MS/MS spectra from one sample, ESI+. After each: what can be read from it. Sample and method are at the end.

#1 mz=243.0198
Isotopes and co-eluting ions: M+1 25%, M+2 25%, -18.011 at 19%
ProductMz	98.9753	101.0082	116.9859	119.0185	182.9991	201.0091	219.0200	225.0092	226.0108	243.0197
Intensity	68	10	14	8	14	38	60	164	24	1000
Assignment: Mass differences fit H2O to 225.0092, C2H2O to 201.0091. Ranked ion formulas (unconfirmed): C10H8N2NaO2S+ (score 0.13, explains 70%). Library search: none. Observed at 19 s. CE 30.

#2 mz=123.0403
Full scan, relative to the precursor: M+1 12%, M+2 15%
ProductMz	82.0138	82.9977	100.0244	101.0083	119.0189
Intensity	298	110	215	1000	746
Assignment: Likely magnesium adduct ion: MgC4H7N2O+. Estimated probability 0.81. Observed at 19 s. CE 30.

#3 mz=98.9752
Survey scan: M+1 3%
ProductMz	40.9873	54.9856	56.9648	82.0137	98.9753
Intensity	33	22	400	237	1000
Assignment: Reads as inorganic or metal-containing ion. Estimated probability 0.80. Observed at 19 s. CE 30.

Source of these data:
Organism: Medicago sativa (alfalfa silage)
MS platform: Thermo Orbitrap Exploris 120
Study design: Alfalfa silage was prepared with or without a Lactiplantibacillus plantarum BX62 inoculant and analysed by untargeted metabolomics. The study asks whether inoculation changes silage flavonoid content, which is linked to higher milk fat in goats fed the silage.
Run details: treatment: no inoculation (water spray control); material: alfalfa silage; method: positive mode; factor: No inoculation; chromatography: Reversed phase; Phenomenex Kinetex HILIC (50 x 2.1 mm, 2.6 μm)
Study: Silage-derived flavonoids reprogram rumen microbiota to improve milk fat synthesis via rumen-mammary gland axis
